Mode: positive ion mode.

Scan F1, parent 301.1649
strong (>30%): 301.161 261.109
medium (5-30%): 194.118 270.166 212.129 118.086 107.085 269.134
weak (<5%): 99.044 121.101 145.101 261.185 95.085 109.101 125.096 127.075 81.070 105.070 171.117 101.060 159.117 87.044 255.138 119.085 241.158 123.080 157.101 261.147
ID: Fragments with one fitting formula: 121.101 C9H13+, 118.086 C5H12NO2+, 109.101 C8H13+, 107.085 C8H11+, 95.085 C7H11+. No confident formula. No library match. RT = 429 s

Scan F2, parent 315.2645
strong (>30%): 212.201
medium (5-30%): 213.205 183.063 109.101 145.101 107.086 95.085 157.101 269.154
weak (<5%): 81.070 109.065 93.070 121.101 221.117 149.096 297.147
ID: Fragments with one fitting formula: 109.101 C8H13+, 107.086 C8H11+, 95.085 C7H11+. No confident formula. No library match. RT = 430 s

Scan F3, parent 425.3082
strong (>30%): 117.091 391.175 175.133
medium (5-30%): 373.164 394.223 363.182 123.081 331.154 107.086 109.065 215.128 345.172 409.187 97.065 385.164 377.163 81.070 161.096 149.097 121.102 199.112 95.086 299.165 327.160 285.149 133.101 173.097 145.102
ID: Fragments with one fitting formula: 149.097 C10H13O+, 123.081 C8H11O+, 121.102 C9H13+, 107.086 C8H11+, 81.070 C6H9+. No confident formula. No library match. RT = 418 s

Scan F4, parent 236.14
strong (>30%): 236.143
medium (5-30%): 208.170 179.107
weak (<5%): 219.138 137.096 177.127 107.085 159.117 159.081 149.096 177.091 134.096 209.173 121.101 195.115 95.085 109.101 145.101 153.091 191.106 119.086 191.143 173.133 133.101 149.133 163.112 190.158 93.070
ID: Fragments with one fitting formula: 159.117 C12H15+, 149.096 C10H13O+, 134.096 C9H12N+, 121.101 C9H13+, 107.085 C8H11+. No confident formula. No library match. RT = 429 s

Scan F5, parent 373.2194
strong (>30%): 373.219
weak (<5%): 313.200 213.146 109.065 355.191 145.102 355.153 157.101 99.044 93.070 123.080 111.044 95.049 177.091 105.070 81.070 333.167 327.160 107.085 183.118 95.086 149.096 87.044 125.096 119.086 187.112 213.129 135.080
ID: Fragments with one fitting formula: 157.101 C12H13+, 145.102 C11H13+, 105.070 C8H9+, 93.070 C7H9+, 81.070 C6H9+. No confident formula. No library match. RT = 428 s

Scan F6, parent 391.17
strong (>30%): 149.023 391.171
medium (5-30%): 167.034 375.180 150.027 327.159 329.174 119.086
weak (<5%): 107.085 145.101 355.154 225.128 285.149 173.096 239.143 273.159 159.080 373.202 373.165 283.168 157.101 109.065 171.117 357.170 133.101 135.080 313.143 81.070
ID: Fragments with one fitting formula: 119.086 C9H11+. No confident formula. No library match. RT = 422 s

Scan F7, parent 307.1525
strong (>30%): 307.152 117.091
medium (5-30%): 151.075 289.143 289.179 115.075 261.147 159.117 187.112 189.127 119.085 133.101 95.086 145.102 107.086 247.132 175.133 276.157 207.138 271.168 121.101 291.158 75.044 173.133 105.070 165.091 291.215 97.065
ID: Fragments with one fitting formula: 145.102 C11H13+, 133.101 C10H13+, 119.085 C9H11+, 107.086 C8H11+, 95.086 C7H11+. No confident formula. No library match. RT = 424 s

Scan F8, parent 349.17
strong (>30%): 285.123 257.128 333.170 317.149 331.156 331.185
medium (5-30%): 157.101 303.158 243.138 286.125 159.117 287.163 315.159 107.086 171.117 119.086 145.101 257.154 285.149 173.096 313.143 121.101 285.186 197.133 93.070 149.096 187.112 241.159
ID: Fragments with one fitting formula: 171.117 C13H15+, 159.117 C12H15+, 157.101 C12H13+, 119.086 C9H11+, 107.086 C8H11+. No confident formula. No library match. RT = 422 s

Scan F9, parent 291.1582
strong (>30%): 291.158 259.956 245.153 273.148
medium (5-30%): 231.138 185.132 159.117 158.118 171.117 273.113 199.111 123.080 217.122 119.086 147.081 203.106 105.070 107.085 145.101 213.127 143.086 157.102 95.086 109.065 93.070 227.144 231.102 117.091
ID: Fragments with one fitting formula: 171.117 C13H15+, 159.117 C12H15+, 158.118 C8H16NO2+, 119.086 C9H11+, 105.070 C8H9+. No confident formula. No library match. RT = 418 s

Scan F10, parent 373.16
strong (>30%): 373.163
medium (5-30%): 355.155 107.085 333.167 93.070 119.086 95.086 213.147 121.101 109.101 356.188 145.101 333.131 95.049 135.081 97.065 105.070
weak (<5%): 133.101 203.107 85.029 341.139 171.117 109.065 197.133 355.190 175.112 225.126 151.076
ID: Fragments with one fitting formula: 121.101 C9H13+, 119.086 C9H11+, 107.085 C8H11+, 95.086 C7H11+, 93.070 C7H9+. No confident formula. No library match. RT = 419 s

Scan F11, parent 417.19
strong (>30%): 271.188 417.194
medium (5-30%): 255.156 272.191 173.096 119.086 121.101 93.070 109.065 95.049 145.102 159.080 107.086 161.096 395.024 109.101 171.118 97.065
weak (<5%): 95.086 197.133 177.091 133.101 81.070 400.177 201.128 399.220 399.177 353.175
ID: Fragments with one fitting formula: 145.102 C11H13+, 121.101 C9H13+, 119.086 C9H11+, 107.086 C8H11+, 93.070 C7H9+. No confident formula. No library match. RT = 426 s

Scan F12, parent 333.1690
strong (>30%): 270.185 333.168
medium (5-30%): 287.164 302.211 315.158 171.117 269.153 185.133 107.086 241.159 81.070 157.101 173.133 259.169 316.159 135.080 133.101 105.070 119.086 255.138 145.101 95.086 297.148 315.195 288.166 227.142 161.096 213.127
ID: Fragments with one fitting formula: 173.133 C13H17+, 171.117 C13H15+, 157.101 C12H13+, 107.086 C8H11+, 81.070 C6H9+. No confident formula. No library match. RT = 426 s

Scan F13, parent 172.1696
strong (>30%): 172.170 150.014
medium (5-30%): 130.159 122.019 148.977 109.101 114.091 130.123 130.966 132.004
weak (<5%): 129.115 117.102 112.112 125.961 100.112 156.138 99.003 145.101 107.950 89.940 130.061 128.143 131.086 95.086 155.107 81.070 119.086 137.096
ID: Fragments with one fitting formula: 130.159 C8H20N+, 128.143 C8H18N+, 112.112 C7H14N+, 100.112 C6H14N+. No confident formula. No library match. RT = 429 s

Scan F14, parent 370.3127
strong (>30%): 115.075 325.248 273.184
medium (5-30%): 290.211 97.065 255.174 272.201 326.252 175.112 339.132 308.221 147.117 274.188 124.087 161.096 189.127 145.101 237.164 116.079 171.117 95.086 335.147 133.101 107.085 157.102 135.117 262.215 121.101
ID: Fragments with one fitting formula: 171.117 C13H15+, 147.117 C11H15+, 145.101 C11H13+, 133.101 C10H13+, 95.086 C7H11+. No confident formula. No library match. RT = 419 s

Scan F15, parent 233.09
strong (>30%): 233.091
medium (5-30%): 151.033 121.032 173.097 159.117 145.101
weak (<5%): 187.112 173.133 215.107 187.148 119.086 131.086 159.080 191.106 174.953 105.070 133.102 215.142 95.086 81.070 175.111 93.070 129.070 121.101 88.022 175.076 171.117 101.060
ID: Fragments with one fitting formula: 105.070 C8H9+, 95.086 C7H11+, 93.070 C7H9+, 81.070 C6H9+. No confident formula. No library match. RT = 418 s

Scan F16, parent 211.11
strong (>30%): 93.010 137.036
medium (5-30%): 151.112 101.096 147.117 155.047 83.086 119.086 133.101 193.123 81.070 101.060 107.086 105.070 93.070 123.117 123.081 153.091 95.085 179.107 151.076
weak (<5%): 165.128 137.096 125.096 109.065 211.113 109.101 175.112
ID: Fragments with one fitting formula: 147.117 C11H15+, 133.101 C10H13+, 119.086 C9H11+, 83.086 C6H11+, 81.070 C6H9+. No confident formula. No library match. RT = 418 s

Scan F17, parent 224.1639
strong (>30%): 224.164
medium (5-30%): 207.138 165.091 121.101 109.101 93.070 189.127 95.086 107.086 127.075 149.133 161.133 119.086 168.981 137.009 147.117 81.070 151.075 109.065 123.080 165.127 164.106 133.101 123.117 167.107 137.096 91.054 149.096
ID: Fragments with one fitting formula: 121.101 C9H13+, 109.101 C8H13+, 107.086 C8H11+, 95.086 C7H11+, 93.070 C7H9+. No confident formula. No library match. RT = 430 s

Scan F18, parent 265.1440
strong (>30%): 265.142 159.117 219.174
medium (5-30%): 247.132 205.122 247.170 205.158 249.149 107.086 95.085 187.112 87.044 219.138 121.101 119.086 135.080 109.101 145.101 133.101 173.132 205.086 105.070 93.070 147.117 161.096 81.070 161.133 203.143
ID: Fragments with one fitting formula: 159.117 C12H15+, 121.101 C9H13+, 107.086 C8H11+, 95.085 C7H11+, 87.044 C4H7O2+. No confident formula. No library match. RT = 425 s

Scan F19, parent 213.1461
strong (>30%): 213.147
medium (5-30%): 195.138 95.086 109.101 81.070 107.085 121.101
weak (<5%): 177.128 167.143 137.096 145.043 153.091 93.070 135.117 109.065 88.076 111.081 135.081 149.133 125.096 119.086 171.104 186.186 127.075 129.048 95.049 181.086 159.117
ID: No confident formula. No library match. RT = 424 s

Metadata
Source given for the study: environmental samples
MS platform: Q Exactive
Preparation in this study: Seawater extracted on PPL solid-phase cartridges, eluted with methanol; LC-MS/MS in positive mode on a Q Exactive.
Sample: material: seawater dissolved organic matter; method: positive mode; extract: PPL solid-phase extraction
Data set: Marine DOM Hawaii K-Bay Survey
Keywords: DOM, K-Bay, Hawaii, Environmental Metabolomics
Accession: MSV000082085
